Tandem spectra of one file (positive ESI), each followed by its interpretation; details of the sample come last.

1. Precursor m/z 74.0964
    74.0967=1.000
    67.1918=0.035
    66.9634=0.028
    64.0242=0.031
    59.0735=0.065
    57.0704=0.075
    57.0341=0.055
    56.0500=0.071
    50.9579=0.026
[M+H]+ of C4H11N; best candidate, uncertain: N-Butylamine, CCCCN. Observed at 1681 s. CE 53.

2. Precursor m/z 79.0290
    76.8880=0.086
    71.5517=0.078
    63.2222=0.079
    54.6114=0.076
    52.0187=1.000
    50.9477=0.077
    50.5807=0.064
Ion formula C4H3N2+; adduct and structure open. Estimated probability 0.92. Observed at 1681 s. CE 53.
Ranked candidates for C4H2N2 [M+H]+: fumaronitrile, N#CC=CC#N, p=0.24 | 2,6-diazabicyclo[2.2.0]hexa-1(6),2,4-triene, c1nc2ncc1-2, p=0.03 | none of these, p=0.73
Peak assignments: 52.0187: C3H2N+ loss of HCN

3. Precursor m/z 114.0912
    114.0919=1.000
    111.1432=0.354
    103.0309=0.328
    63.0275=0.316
Ion formula probably C6H12NO+. The spectrum may be mixed. Observed at 1682 s. CE 53.

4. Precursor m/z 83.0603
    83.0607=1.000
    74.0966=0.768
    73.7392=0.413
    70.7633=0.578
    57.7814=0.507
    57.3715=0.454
Ion formula C4H7N2+; adduct and structure open. This scan alone may not settle the call. Some main peaks are unassigned, so the spectrum may be mixed. Observed at 1684 s. CE 53.

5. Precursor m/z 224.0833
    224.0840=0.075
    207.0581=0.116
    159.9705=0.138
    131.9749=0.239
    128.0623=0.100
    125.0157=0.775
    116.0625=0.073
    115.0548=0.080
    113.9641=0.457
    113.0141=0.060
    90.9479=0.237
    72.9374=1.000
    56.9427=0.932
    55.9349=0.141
Mass differences fit NH3 to 207.0581. Observed at 1685 s. CE 53.

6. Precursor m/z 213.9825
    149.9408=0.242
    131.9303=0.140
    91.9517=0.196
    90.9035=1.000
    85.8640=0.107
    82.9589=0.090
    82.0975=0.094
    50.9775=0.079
Reads as inorganic or metal-containing ion. This scan alone may not settle the call. Estimated probability 0.78. Observed at 1685 s. CE 53.

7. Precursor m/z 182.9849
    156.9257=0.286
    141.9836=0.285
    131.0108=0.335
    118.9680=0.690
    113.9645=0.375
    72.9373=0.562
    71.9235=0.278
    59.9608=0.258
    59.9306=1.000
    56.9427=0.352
Reads as inorganic or metal-containing ion. Estimated probability 0.80. Observed at 1688 s. CE 53.

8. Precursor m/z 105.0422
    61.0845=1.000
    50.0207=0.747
Ion formula C4H6N2Na+; adduct and structure open. This ion alone may not settle the call. Observed at 1688 s. CE 53.

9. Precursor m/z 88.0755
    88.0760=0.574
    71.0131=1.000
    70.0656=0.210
Ion formula probably C4H10NO+. The spectrum may be mixed. Observed at 1688 s. CE 53.

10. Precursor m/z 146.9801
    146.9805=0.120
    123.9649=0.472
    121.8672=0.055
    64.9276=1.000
Reads as inorganic or metal-containing ion. This scan alone may not settle the call. Estimated probability 0.78. Observed at 1688 s. CE 53.

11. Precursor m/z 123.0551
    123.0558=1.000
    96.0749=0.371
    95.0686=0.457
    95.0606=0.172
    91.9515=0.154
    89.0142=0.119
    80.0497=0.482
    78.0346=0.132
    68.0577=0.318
C6H6N2O, seen as [M+H]+; assigned to Nicotinamide, NC(=O)c1cccnc1. The spectrum may be mixed. Observed at 1688 s. CE 53.

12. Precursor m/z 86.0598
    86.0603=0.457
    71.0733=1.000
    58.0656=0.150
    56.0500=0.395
C4H8NO+; most likely C4H7NO as [M+H]+. No structure assigned. The spectrum may be mixed. Observed at 1689 s. CE 53.

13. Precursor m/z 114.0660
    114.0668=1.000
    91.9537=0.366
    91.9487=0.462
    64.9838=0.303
Ion formula C4H8N3O+; adduct and structure open. This scan alone may not settle the call. The spectrum may be mixed. Observed at 1689 s. CE 53.

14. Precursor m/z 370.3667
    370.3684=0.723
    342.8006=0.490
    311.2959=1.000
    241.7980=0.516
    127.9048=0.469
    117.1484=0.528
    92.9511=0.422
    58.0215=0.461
Ion formula probably C23H48NO2+. This scan alone may not settle the call. Some main peaks are unassigned, so the spectrum may be mixed. Observed at 1689 s. CE 53.

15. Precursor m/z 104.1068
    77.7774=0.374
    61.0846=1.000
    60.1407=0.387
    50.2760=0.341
Ion formula C5H14NO+; adduct and structure open. This scan alone may not settle the call. Some main peaks are unassigned, so the spectrum may be mixed. Observed at 1689 s. CE 53.

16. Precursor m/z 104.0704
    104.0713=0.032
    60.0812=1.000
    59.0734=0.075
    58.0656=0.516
C4H10NO2+; most likely C4H9NO2 as [M+H]+. No structure assigned. Estimated probability 0.74. The spectrum may be mixed. Observed at 1691 s. CE 53.
Peak assignments: 104.0713: precursor | 60.0812: C3H10N+ loss of CO2 | 58.0656: C3H8N+ loss of CH2O2

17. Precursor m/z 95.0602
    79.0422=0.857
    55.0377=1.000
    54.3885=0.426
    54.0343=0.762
Ion formula C5H7N2+; adduct and structure open. Estimated probability 1.00. Observed at 1692 s. CE 53.
Peak assignments: 79.0422: C5H5N+• | 54.0343: C3H4N+ loss of C2H3N

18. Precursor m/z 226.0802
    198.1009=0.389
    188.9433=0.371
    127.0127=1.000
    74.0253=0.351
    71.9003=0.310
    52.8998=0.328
Ion formula probably C12H15ClNO+. The selected precursor is its M+2 isotope peak. Observed at 1692 s. CE 53.

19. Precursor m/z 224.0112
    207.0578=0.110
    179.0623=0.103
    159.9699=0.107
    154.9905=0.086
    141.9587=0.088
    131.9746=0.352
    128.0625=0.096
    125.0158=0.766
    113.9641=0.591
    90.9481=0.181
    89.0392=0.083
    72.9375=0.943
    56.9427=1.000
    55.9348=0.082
Not annotated. The spectrum may be mixed. Observed at 1692 s. CE 53.

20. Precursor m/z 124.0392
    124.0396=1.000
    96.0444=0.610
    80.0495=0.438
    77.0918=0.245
C6H6NO2+; most likely C6H5NO2 as [M+H]+. No structure assigned. Estimated probability 0.77. The spectrum may be mixed. Observed at 1692 s. CE 53.
Ranked candidates for C6H5NO2 [M+H]+: nicotinic acid, O=C(O)c1cccnc1, p=0.48 | Isonicotinic acid, O=C(O)c1ccncc1, p=0.22 | Picolinic acid, O=C(O)c1ccccn1, p=0.05 | none of these, p=0.25
Peak assignments: 124.0396: precursor | 96.0444: C5H6NO+ loss of CO | 80.0495: C5H6N+ loss of CO2

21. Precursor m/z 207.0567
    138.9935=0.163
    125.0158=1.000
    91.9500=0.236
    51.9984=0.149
Ion formula C12H12ClO+; adduct and structure open. This scan alone may not settle the call. Estimated probability 0.94. Observed at 1692 s. CE 53.
Peak assignments: 125.0158: C7H6Cl+ loss of C5H6O

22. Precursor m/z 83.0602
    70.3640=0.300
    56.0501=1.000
C4H7N2+; most likely C4H6N2 as [M+H]+. No structure assigned. This scan alone may not settle the call. Estimated probability 0.90. Observed at 1695 s. CE 53.
Ranked candidates for C4H6N2 [M+H]+: Fomepizole, Cc1cn[nH]c1, p=0.34 | 4-methylimidazole, Cc1cnc[nH]1, p=0.06 | none of these, p=0.60
Peak assignments: 56.0501: C3H6N+ loss of HCN

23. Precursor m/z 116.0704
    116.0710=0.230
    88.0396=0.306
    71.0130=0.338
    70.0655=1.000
[M+H]+ of C5H9NO2; best candidate, uncertain: Proline, O=C(O)C1CCCN1. Likely class: Carboxylic acids and derivatives. Estimated probability 0.59. Observed at 1695 s. CE 53.
Ranked candidates for C5H9NO2 [M+H]+: Proline, O=C(O)C1CCCN1, p=0.59 | none of these, p=0.41
Peak assignments: 116.0710: precursor | 88.0396: C3H6NO2+ loss of C2H4 | 71.0130: C3H3O2+ loss of C2H7N | 70.0655: C4H8N+ loss of CH2O2

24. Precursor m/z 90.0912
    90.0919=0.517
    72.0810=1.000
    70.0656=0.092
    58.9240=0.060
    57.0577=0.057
[M+H]+ of C4H11NO; a weak lead is Dimethylethanolamine, CN(C)CCO or something close to it. Estimated probability 0.52. The spectrum may be mixed. Observed at 1695 s. CE 53.
Ranked candidates for C4H11NO [M+H]+: Dimethylethanolamine, CN(C)CCO, p=0.45 | none of these, p=0.55
Peak assignments: 90.0919: precursor | 72.0810: C4H10N+ loss of H2O

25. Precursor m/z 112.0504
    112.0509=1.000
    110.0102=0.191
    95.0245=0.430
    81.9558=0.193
C4H6N3O+; most likely C4H5N3O as [M+H]+. No structure assigned. Estimated probability 0.86. Observed at 1695 s. CE 53.
Ranked candidates for C4H5N3O [M+H]+: Cytosine, N=c1ccnc(O)[nH]1, p=0.27 | none of these, p=0.73
Peak assignments: 112.0509: precursor | 95.0245: C4H3N2O+ loss of NH3

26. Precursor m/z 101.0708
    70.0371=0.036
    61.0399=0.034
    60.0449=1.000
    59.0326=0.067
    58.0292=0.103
Ranked ion formulas (unconfirmed): C4H9N2O+, score 0.60. Top candidate: [M+H]+ of C4H8N2O. Under C4H9N2O+: peaks explained: 60.0449 C2H6NO+, 58.0292 C2H4NO+. The spectrum may be mixed. Observed at 1695 s. CE 53.

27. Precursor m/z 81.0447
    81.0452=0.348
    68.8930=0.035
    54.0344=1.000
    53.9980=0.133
C4H5N2+; most likely C4H4N2 as [M+H]+. No structure assigned. Estimated probability 0.71. Observed at 1698 s. CE 53.
Ranked candidates for C4H4N2 [M+H]+: Pyrimidine, c1cncnc1, p=0.37 | Pyrazine, c1cnccn1, p=0.14 | Pyridazine, c1ccnnc1, p=0.05 | none of these, p=0.44
Peak assignments: 81.0452: precursor | 54.0344: C3H4N+ loss of HCN

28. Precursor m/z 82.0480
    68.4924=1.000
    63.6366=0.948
Ion formula probably C4H5N2+. The selected precursor is its M+1 isotope peak. Observed at 1699 s. CE 53.

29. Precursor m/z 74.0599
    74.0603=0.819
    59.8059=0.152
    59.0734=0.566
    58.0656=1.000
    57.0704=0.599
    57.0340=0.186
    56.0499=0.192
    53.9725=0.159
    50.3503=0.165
C3H8NO+; most likely C3H7NO as [M+H]+. No structure assigned. The spectrum may be mixed. Observed at 1699 s. CE 53.

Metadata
Source: Rattus norvegicus
Acquired on: Thermo Q Exactive Orbitrap
Run details: treatment: fluoxetine; time: 3 weeks treatment; health: control (group housed); dose: 15 mg/kg/day; material: serum; chromatography: HILIC; SeQuant ZIC-HILIC (150 x 2.1mm,5um)
Data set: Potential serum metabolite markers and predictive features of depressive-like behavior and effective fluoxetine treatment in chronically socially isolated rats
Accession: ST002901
